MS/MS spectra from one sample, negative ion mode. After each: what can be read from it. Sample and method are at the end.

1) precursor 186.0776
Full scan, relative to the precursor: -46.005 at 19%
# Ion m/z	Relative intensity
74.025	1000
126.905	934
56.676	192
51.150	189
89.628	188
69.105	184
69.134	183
Composition C8H12NO4-; not identified further. Much of the strong signal is not assigned to this ion. RT = 54.1 min CE 37.

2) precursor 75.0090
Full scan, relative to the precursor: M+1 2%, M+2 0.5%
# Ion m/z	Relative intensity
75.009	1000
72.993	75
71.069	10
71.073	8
Composition C2H3O3-; not identified further. RT = 54.1 min CE 37.

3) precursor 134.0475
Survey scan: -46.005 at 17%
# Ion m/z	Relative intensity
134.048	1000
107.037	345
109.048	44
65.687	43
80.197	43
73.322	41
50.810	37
Precursor loses HCN to 107.037. Composition C5H4N5-; not identified further. This scan alone may not settle the call. RT = 54.1 min CE 37.

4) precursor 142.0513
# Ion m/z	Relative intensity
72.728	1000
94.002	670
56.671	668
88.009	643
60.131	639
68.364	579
Best ion formula, uncertain: C6H8NO3-. This scan alone may not settle the call. Much of the strong signal is not assigned to this ion. RT = 54.1 min CE 37.

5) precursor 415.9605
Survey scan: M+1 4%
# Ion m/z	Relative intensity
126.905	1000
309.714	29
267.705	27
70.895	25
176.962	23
Likely inorganic or metal-containing ion. RT = 54.2 min CE 37.

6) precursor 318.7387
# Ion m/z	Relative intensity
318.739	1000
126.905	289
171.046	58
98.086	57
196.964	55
Likely inorganic or metal-containing ion. RT = 54.2 min CE 37.

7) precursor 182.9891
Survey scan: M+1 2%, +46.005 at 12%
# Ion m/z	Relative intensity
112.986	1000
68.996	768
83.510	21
Assigned ions: 112.986 C2F3O2-, 68.996 CF3-. Composition C3HF6O2-; not identified further. RT = 54.2 min CE 37.

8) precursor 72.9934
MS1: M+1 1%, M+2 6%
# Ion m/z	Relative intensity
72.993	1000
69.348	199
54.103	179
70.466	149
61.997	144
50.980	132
Best ion formula, uncertain: C2HO3-. Possibly formed in the source. RT = 54.2 min CE 37.

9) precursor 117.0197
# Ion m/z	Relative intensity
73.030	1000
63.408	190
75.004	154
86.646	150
Precursor loses CO2 to 73.030. Composition C4H5O4-; not identified further. This scan alone may not settle the call. The spectrum may be mixed. RT = 54.2 min CE 37.

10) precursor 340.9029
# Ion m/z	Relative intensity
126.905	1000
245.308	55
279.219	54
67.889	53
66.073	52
Likely inorganic or metal-containing ion. RT = 54.2 min CE 37.

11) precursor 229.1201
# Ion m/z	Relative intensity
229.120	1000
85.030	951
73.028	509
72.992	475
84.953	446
Best ion formula, uncertain: C10H17N2O4-. The spectrum may be mixed. RT = 54.3 min CE 37.

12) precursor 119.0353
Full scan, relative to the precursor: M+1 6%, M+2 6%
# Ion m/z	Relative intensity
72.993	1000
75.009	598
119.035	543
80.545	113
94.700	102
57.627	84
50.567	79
Precursor loses C2H6O to 72.993. Fragment formulas: 75.009 C2H3O3-, 72.993 C2HO3-. Composition C4H7O4-; not identified further. RT = 54.3 min CE 37.

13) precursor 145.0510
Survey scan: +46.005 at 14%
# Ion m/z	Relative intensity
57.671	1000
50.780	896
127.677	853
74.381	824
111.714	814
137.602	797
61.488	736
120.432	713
Composition C6H9O4-; not identified further. This scan alone may not settle the call. Much of the strong signal is not assigned to this ion. RT = 54.3 min CE 37.

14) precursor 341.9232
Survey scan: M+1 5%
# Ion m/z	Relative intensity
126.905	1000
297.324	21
Likely inorganic or metal-containing ion. RT = 54.3 min CE 37.

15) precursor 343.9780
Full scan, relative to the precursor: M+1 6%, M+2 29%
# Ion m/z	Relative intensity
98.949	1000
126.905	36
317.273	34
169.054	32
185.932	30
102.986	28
Formula candidates: C13H5ClF2NO6-, score 0.18. RT = 54.4 min CE 37.

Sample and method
Organism: Mus musculus
Mass spectrometer: Thermo Q Exactive Plus Orbitrap
Preparation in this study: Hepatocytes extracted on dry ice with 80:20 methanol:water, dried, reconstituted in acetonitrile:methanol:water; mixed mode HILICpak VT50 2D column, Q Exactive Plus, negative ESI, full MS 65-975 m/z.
Genotype: wild type
Treatment: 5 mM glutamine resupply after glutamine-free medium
Material: primary hepatocytes
Time: 60 min after glutamine
Sample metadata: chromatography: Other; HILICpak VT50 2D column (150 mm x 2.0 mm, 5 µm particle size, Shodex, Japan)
Project: GLS2KO vs WT mouse hepatocytes
Repository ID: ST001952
